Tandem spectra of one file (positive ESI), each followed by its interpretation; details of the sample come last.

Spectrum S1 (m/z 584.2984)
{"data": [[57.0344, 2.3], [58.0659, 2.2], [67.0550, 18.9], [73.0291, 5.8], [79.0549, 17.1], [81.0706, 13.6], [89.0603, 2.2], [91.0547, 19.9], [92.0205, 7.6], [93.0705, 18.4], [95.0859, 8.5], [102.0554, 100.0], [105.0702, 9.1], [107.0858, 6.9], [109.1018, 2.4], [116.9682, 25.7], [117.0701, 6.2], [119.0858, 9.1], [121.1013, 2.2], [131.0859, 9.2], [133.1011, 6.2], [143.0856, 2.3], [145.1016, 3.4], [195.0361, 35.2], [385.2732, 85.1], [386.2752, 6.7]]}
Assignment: Ranked ion formulas (unconfirmed): C29H47NO9P+ 0.68. The first would be C29H46NO9P as [M+H]+. If C29H47NO9P+: assigned ions: 133.1011 C10H13+, 131.0859 C10H11+, 119.0858 C9H11+, 117.0701 C9H9+, 107.0858 C8H11+, 105.0702 C8H9+, 102.0554 C4H8NO2+, 95.0859 C7H11+, 93.0705 C7H9+, 91.0547 C7H7+, 81.0706 C6H9+, 79.0549 C6H7+, 73.0291 C3H5O2+, 67.0550 C5H7+. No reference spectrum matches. RT 12.4 min.

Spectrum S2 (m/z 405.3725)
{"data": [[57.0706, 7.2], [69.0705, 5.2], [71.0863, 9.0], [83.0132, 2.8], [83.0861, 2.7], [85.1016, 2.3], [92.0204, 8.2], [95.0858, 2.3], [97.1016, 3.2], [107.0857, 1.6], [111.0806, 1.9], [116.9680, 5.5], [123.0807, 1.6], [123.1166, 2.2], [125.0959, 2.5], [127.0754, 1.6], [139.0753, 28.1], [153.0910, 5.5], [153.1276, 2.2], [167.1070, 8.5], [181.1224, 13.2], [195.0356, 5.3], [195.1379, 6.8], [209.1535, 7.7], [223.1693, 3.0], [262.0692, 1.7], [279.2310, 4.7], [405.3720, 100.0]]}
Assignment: Small ions: 153.1276 C10H17O+, 127.0754 C7H11O2+, 123.0807 C8H11O+, 111.0806 C7H11O+, 107.0857 C8H11+, 97.1016 C7H13+, 95.0858 C7H11+, 85.1016 C6H13+, 83.0861 C6H11+, 83.0132 C4H3O2+, 69.0705 C5H9+. No confident formula. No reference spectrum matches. RT 12.2 min.

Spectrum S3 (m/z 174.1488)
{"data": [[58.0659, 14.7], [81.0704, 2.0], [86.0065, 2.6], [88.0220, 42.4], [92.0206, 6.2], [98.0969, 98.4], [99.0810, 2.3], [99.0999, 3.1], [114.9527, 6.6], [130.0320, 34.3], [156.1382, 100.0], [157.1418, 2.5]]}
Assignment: The ion is C9H20NO2+. RT 12.2 min.
Assigned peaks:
- 156.1382 C9H18NO+ loss of H2O
- 98.0969 C6H12N+ loss of C3H8O2
- 58.0659 C3H8N+
Ranked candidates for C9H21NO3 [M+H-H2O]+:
- Triisopropanolamine, CC(O)CN(CC(C)O)CC(C)O: 30%
- something else: 70%

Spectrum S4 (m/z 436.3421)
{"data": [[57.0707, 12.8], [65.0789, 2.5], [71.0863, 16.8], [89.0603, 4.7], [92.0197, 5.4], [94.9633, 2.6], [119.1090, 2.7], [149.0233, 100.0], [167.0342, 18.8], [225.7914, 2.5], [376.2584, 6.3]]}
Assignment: C26H46NO4+; most likely C26H42O4 as [M+NH4]+. No structure assigned. Class: Benzene and substituted derivatives. RT 12.2 min.
Assigned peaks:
- 167.0342 C8H7O4+
- 149.0233 C8H5O3+
- 71.0863 C5H11+
- 57.0707 C4H9+
Ranked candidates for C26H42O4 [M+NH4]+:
- Dinonyl phthalate, CCCCCCCCCOC(=O)c1ccccc1C(=O)OCCCCCCCCC: 11%
- Octyl decyl phthalate, CCCCCCCCCCOC(=O)c1ccccc1C(=O)OCCCCCCCC: 5%
- 1-O-heptyl 2-O-undecyl benzene-1,2-dicarboxylate, CCCCCCCCCCCOC(=O)c1ccccc1C(=O)OCCCCCCC: 4%
- bis(2-ethylheptyl) benzene-1,2-dicarboxylate, CCCCCC(CC)COC(=O)c1ccccc1C(=O)OCC(CC)CCCCC: 3%
- something else: 77%

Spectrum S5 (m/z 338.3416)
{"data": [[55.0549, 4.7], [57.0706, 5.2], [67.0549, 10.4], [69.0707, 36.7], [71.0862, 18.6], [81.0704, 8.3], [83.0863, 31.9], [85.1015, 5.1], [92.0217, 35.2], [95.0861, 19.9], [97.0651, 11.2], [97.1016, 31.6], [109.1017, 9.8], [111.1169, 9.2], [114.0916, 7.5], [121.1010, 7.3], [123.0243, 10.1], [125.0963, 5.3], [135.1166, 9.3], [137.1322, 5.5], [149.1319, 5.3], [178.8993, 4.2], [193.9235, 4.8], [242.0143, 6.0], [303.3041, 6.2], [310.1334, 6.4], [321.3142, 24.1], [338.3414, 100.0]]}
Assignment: A weak lead: FA 22:1 amide, C22H43NO, [M+H]+. RT 12.5 min.
Assigned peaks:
- 338.3414 C22H44NO+ precursor
- 137.1322 C10H17+
- 135.1166 C10H15+
- 125.0963 C8H13O+
- 121.1010 C9H13+
- 114.0916 C6H12NO+
- 111.1169 C8H15+
- 109.1017 C8H13+
- 97.1016 C7H13+
- 97.0651 C6H9O+
- 95.0861 C7H11+
- 85.1015 C6H13+
- 83.0863 C6H11+
- 81.0704 C6H9+
- 71.0862 C5H11+
- 69.0707 C5H9+
- 67.0549 C5H7+
- 57.0706 C4H9+
- 55.0549 C4H7+

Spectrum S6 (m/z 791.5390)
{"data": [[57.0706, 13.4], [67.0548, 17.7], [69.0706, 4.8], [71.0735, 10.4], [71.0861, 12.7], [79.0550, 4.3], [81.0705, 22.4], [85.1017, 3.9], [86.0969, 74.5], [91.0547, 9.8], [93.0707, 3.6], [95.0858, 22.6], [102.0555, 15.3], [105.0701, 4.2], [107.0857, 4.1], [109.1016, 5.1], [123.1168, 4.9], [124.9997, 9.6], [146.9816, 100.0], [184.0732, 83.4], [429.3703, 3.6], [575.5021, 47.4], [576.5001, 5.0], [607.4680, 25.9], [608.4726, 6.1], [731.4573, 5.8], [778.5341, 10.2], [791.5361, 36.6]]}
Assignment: Best ion formula, uncertain: C45H77NO8P+. The selected precursor is its M+1 isotope peak. RT 12.3 min.

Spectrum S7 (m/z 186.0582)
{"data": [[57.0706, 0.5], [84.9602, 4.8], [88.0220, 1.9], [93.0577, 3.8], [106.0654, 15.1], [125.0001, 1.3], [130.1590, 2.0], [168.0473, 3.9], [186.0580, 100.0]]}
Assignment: Best ion formula, uncertain: C8H12NO2S+. RT 12.5 min.
Assigned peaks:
- 186.0580 C8H12NO2S+ precursor
- 168.0473 C8H10NOS+ loss of H2O
- 106.0654 C7H8N+ loss of CH4O2S
- 93.0577 C6H7N+•
- 88.0220 C3H6NS+ loss of C5H6O2

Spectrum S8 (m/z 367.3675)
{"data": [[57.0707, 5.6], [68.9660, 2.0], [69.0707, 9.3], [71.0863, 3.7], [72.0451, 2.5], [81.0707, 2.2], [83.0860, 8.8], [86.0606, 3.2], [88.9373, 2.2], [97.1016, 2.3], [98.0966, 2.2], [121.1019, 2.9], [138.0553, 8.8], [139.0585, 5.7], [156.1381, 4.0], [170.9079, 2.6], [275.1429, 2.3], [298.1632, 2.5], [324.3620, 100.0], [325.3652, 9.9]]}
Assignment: C23H47N2O+; most likely C23H46N2O as [M+H]+. No structure assigned. RT 12.2 min.

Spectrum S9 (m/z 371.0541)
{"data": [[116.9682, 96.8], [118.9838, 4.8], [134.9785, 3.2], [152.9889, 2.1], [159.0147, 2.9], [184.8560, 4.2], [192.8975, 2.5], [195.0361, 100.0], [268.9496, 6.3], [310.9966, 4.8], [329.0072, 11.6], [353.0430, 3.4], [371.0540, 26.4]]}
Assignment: Reads as metal adduct ion. RT 12.4 min.

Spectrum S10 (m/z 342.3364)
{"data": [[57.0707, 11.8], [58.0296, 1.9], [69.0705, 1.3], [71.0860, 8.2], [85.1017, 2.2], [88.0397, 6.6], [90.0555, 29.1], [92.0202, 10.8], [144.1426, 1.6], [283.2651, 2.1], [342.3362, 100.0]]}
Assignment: C21H44NO2+; most likely C21H43NO2 as [M+H]+. No structure assigned. RT 12.3 min.
Assigned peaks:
- 342.3362 C21H44NO2+ precursor
- 90.0555 C3H8NO2+
- 88.0397 C3H6NO2+
- 85.1017 C6H13+
- 71.0860 C5H11+
- 69.0705 C5H9+
- 58.0296 C2H4NO+
- 57.0707 C4H9+

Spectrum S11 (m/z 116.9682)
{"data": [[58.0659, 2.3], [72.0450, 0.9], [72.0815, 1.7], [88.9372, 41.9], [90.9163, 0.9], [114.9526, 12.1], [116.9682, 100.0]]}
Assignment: Reads as inorganic or metal-containing ion. RT 12.4 min.

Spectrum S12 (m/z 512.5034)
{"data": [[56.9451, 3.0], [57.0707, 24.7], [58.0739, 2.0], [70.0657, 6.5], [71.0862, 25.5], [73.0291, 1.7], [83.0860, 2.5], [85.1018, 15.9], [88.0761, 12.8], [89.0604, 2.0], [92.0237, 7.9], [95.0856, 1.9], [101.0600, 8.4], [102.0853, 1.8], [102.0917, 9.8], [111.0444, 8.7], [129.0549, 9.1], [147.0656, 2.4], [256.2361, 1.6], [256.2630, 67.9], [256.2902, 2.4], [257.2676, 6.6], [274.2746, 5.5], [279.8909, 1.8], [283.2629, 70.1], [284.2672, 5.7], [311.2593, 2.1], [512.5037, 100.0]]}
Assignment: The ion is C32H66NO3+. RT 12.3 min.

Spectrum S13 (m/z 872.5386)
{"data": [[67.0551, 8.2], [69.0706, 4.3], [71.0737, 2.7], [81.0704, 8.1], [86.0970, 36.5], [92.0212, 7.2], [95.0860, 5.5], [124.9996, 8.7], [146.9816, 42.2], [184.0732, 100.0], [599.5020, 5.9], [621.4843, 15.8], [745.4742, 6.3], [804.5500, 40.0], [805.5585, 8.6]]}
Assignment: Small ions: 95.0860 C7H11+, 86.0970 C5H12N+, 81.0704 C6H9+. No confident formula. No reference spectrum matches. RT 12.5 min.

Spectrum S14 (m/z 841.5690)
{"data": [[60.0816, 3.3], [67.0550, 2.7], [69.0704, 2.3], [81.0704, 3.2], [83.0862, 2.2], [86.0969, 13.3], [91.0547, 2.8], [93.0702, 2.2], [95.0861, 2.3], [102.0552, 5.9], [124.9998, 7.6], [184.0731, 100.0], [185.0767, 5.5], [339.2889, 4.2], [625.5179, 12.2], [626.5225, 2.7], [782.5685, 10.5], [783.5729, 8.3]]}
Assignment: Best ion formula, uncertain: C45H82N2O10P+. Another ion of the same compound would help confirm this. RT 12.3 min.
Assigned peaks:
- 184.0731 C5H15NO4P+
- 124.9998 C2H6O4P+
- 102.0552 C4H8NO2+
- 86.0969 C5H12N+

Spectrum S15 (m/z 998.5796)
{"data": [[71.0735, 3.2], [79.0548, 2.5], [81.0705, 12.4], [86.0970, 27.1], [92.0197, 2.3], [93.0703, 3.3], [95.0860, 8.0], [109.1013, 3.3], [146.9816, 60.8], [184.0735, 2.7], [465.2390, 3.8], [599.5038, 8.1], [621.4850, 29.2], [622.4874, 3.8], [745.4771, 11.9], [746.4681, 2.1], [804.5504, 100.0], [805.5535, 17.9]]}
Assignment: Small ions: 95.0860 C7H11+, 86.0970 C5H12N+, 81.0705 C6H9+. No confident formula. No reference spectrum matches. RT 12.4 min.

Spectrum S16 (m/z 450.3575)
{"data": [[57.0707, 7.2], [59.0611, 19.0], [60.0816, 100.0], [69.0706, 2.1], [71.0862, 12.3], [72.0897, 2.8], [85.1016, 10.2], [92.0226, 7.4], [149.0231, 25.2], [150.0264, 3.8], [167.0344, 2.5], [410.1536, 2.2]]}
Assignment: Small ions: 85.1016 C6H13+, 71.0862 C5H11+. No confident formula. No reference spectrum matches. RT 12.2 min.

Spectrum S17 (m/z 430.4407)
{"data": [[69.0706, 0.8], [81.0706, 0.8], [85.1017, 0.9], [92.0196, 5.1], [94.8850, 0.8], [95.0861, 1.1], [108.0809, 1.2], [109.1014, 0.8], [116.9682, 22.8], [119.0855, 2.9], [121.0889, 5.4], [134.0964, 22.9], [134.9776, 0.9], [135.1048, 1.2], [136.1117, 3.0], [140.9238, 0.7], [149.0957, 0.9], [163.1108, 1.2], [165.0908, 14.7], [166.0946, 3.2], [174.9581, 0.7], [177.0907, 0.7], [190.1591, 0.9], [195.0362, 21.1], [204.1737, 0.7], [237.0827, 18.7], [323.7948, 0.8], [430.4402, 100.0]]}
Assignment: Small ions: 134.0964 C9H12N+, 119.0855 C9H11+, 108.0809 C7H10N+. No confident formula. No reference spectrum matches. RT 12.3 min.

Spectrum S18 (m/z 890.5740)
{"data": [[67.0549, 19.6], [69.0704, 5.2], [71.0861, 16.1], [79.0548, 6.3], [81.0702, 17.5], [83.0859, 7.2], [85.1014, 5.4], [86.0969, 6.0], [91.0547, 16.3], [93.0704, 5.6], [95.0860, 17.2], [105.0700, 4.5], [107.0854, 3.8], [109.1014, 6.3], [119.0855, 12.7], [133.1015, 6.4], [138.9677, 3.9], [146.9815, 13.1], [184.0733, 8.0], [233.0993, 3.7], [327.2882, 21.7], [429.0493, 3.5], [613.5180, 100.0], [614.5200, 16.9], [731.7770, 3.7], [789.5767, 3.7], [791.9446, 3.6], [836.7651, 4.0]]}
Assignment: The ion is C46H85NO13P+. RT 12.3 min.

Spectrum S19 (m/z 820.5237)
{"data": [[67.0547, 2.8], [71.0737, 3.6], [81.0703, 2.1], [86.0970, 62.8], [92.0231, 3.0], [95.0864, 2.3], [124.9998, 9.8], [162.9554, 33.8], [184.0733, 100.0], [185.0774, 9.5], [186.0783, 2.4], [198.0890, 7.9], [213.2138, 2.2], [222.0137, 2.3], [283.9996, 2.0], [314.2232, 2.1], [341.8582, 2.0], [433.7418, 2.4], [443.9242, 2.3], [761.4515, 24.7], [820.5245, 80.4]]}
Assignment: Mass differences fit C3H9N to 761.4515. Small ions: 86.0970 C5H12N+. No confident formula. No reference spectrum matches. RT 12.2 min.

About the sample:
Species: Homo sapiens
Acquired on: Q-Exactive MS
Study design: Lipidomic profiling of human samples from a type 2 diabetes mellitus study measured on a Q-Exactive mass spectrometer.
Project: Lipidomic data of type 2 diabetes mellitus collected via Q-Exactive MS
Keywords: metabolomics
Accession: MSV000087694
